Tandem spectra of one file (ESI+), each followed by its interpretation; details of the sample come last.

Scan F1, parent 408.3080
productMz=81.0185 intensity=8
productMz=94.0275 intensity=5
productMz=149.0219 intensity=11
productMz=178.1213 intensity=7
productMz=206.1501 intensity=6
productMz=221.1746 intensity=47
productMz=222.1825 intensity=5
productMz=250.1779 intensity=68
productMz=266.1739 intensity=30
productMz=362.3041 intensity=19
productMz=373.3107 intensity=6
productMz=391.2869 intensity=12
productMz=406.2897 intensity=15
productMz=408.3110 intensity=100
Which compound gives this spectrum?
Tentative composition C24H42NO4+. This scan alone may not settle the call. Eluted at 183 s.

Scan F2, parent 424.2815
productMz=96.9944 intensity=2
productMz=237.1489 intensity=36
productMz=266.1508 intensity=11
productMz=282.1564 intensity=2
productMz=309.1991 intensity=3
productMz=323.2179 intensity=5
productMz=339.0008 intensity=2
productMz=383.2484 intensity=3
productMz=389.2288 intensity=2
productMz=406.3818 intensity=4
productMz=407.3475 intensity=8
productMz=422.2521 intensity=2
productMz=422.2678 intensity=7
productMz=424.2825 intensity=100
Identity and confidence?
Tentative composition C27H38NO3+. This scan alone may not settle the call. Eluted at 183 s.
Annotated peaks: 237.1489 C14H21O3+; 424.2825 C27H38NO3+ precursor

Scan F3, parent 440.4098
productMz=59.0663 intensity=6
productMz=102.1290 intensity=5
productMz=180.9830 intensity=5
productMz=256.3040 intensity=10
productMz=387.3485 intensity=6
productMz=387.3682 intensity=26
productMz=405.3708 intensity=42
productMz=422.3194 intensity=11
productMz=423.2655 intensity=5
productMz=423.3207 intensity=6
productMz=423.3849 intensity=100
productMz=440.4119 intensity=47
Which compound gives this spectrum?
Ion formula C27H54NO3+; adduct and structure open. This scan alone may not settle the call. Eluted at 183 s.
Annotated peaks: 405.3708 C27H49O2+; 423.3849 C27H51O3+; 440.4119 C27H54NO3+ precursor

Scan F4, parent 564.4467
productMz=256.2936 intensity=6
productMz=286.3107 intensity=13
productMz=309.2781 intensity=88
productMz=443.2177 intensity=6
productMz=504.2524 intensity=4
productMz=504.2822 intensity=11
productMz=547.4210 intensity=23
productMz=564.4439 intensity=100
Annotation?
Tentative composition C30H62NO8+. Eluted at 184 s.
Annotated peaks: 286.3107 C18H40NO+; 309.2781 C20H37O2+; 547.4210 C30H59O8+; 564.4439 C30H62NO8+ precursor

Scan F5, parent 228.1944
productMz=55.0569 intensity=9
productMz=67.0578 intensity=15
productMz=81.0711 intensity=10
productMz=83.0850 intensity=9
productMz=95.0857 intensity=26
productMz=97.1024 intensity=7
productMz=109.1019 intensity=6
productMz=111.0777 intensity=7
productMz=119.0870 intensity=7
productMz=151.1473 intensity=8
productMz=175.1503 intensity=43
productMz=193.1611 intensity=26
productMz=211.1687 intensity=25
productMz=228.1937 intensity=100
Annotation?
Losses from the precursor: NH3 to 211.1687. Fragments with one fitting formula: 151.1473 C11H19+, 95.0857 C7H11+, 83.0850 C6H11+. No formula scored well. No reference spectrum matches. Eluted at 185 s.

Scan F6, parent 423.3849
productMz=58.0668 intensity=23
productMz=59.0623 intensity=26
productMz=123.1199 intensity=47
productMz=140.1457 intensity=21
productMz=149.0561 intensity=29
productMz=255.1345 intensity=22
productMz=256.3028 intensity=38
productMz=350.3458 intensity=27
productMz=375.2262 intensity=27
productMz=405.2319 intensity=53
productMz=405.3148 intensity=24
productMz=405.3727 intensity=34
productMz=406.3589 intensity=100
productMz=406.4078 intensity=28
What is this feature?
Losses from the precursor: NH3 to 406.3589, H2O to 405.3727. No formula scored well. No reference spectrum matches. Eluted at 186 s.

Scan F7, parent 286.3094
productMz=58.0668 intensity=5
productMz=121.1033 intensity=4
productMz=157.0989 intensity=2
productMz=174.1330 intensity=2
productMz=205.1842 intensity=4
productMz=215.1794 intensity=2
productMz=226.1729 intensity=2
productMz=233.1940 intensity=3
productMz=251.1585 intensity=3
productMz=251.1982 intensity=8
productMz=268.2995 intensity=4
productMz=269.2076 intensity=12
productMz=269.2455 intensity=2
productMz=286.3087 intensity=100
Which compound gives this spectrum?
Losses from the precursor: H2O to 268.2995. No formula scored well. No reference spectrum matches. Eluted at 188 s.

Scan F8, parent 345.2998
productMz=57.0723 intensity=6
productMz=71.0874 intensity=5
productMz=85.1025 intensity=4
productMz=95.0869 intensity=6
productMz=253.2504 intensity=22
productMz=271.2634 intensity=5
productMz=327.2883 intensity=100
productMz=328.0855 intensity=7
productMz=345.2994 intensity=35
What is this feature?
Tentatively the lipid MG 17:0 (C20H40O4, [M+H]+). This scan alone may not settle the call. Eluted at 188 s.
Annotated peaks: 271.2634 C17H35O2+; 327.2883 C20H39O3+; 345.2994 C20H41O4+ precursor

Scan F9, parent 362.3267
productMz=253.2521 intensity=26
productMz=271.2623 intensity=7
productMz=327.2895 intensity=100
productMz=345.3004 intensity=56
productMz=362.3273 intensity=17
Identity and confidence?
Likely the lipid MG 17:0 (C20H40O4, [M+NH4]+). Eluted at 189 s.
Annotated peaks: 253.2521 C17H33O+; 271.2623 C17H35O2+; 327.2895 C20H39O3+; 345.3004 C20H41O4+; 362.3273 C20H44NO4+ precursor

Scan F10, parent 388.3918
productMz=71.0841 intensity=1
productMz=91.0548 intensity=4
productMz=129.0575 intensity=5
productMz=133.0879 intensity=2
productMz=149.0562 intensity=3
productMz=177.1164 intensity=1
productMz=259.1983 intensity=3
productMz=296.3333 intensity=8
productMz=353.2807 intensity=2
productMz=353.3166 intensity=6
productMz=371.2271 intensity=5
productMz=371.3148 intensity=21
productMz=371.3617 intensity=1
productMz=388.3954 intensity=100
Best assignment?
Ion formula C27H50N+; adduct and structure open. Eluted at 189 s.

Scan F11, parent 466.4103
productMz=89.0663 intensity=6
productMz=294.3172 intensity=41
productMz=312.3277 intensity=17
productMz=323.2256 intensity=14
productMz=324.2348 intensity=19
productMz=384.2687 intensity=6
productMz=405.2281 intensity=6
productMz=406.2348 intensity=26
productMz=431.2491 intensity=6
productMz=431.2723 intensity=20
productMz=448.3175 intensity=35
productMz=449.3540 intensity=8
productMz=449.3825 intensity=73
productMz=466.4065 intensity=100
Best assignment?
[M+NH4]+ of C25H52O6; a weak lead is CCCCCCCCCCCCCCCOCCOCCOCCOCCOCCO or something close to it. Eluted at 189 s.

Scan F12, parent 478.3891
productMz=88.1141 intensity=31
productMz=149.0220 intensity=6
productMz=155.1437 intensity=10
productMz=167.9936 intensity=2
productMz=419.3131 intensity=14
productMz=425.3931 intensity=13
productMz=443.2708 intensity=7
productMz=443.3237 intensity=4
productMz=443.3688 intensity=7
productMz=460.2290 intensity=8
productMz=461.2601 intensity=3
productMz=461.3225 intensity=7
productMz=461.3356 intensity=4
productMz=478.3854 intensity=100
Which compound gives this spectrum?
Tentative composition C29H52NO4+. This scan alone may not settle the call. Eluted at 190 s.

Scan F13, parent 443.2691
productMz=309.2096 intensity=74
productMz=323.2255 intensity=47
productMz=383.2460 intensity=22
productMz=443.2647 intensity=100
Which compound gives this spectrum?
Formula candidates: C29H35N2O2+ (score 0.77, explains 93%). Top candidate: [M+H]+ of C29H34N2O2. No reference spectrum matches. Eluted at 191 s.

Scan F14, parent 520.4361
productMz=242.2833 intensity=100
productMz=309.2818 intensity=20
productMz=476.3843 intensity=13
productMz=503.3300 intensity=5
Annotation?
Formula candidates: C32H58NO4+ (score 0.46, explains 41%). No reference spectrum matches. Eluted at 191 s.

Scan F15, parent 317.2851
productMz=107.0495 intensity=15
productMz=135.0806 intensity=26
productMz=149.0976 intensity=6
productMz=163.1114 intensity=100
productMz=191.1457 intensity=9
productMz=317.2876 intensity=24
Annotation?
Formula candidates: C22H37O+ (score 0.54, explains 48%). Under C22H37O+: assigned ions: 163.1114 C11H15O+, 135.0806 C9H11O+, 107.0495 C7H7O+. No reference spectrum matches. Eluted at 193 s.

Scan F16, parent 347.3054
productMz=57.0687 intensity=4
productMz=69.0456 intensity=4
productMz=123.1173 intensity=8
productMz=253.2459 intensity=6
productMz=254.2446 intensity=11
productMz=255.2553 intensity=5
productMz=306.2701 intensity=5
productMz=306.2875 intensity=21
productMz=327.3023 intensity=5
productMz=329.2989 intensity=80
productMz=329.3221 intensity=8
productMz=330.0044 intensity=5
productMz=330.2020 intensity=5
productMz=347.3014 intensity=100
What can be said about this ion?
Fragments with one fitting formula: 123.1173 C9H15+, 69.0456 C3H5N2+. No formula scored well. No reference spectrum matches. Eluted at 193 s.

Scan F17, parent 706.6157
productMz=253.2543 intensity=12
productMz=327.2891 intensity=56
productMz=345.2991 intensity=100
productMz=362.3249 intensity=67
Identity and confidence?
Formula candidates: C40H84NO8+ (score 0.13, explains 72%). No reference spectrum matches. Eluted at 195 s.

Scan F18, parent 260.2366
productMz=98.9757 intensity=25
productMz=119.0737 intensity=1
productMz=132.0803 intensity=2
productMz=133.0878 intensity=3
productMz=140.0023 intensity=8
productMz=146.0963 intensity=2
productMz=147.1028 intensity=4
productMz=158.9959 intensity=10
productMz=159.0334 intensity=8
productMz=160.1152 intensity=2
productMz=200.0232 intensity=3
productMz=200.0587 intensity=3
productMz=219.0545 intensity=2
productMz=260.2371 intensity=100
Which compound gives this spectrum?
Fragments with one fitting formula: 146.0963 C10H12N+, 132.0803 C9H10N+. No formula scored well. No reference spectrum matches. Eluted at 195 s.

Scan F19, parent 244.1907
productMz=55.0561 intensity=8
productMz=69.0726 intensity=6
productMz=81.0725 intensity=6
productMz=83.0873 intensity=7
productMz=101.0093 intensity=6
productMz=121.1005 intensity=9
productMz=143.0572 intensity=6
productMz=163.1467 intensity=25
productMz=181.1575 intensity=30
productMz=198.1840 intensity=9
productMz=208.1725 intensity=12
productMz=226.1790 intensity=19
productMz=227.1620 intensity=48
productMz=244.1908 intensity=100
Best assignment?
Ion formula C13H26NO3+; adduct and structure open. This scan alone may not settle the call. Eluted at 198 s.

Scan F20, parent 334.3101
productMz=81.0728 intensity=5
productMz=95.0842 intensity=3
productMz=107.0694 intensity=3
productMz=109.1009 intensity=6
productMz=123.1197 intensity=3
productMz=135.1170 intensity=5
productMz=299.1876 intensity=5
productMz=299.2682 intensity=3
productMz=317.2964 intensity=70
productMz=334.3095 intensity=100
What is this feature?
Ion formula C22H40NO+; adduct and structure open. This scan alone may not settle the call. Eluted at 199 s.

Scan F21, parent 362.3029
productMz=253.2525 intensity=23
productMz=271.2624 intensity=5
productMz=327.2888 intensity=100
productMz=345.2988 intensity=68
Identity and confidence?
Tentative composition C21H41NNaO2+. Another ion of the same compound would help confirm this. Eluted at 199 s.
Annotated peaks: 253.2525 C17H33O+; 271.2624 C17H35O2+

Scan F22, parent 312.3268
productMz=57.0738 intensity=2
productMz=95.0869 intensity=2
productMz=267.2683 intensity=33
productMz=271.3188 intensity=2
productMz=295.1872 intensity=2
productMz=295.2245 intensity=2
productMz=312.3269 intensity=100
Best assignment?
Tentative composition C20H42NO+. The call may need more than this one scan. Eluted at 200 s.
Annotated peaks: 267.2683 C18H35O+; 312.3269 C20H42NO+ precursor

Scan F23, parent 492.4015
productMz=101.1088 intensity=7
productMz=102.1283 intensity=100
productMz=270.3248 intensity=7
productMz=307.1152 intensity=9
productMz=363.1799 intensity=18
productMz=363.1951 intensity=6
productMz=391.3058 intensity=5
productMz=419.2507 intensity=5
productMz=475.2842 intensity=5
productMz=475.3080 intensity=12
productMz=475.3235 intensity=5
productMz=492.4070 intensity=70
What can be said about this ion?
Tentative composition C30H54NO4+. This scan alone may not settle the call. Eluted at 201 s.

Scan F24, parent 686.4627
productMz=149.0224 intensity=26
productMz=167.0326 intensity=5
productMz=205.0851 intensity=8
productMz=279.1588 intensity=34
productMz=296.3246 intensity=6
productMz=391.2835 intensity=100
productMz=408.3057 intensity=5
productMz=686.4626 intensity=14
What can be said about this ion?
Tentative composition C40H64NO8+. Another ion of the same compound would help confirm this. Eluted at 202 s.
Annotated peaks: 149.0224 C8H5O3+; 205.0851 C12H13O3+; 279.1588 C16H23O4+; 391.2835 C24H39O4+; 686.4626 C40H64NO8+ precursor

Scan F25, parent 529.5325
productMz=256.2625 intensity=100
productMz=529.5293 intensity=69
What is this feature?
Formula candidates: C32H69N2O3+ (score 0.14, explains 51%). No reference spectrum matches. Eluted at 204 s.

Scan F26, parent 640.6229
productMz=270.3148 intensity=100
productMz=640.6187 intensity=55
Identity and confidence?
Formula candidates: C40H82NO4+ (score 0.84, explains 59%). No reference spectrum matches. Eluted at 205 s.

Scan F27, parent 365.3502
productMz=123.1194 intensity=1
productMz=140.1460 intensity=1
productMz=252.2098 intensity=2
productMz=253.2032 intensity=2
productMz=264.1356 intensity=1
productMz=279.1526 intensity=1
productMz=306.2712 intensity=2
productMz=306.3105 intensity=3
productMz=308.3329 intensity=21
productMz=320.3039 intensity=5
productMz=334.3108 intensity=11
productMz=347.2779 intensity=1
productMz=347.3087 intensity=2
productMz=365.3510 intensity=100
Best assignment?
Tentative composition C23H45N2O+. This scan alone may not settle the call. Eluted at 206 s.

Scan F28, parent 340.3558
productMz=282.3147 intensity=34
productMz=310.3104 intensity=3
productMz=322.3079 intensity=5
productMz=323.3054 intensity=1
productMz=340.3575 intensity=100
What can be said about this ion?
Tentative composition C22H46NO+. This scan alone may not settle the call. Eluted at 209 s.
Annotated peaks: 282.3147 C19H40N+; 310.3104 C20H40NO+; 340.3575 C22H46NO+ precursor

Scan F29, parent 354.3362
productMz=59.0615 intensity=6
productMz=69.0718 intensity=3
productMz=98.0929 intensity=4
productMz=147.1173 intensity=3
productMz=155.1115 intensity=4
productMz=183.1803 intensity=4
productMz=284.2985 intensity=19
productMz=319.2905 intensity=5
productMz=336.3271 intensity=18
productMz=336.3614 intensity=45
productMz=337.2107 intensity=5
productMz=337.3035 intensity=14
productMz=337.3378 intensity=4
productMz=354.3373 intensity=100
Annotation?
Ion formula C22H44NO2+; adduct and structure open. Eluted at 209 s.

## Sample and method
Source: Mus musculus
Study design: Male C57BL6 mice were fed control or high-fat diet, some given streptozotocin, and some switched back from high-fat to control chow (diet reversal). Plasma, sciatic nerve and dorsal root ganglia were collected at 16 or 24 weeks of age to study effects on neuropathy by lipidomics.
Treatment: high-fat diet, diet reversed to control
Material: sciatic nerve
Strain: C57BL/6
Time: 24 weeks of age
Dataset: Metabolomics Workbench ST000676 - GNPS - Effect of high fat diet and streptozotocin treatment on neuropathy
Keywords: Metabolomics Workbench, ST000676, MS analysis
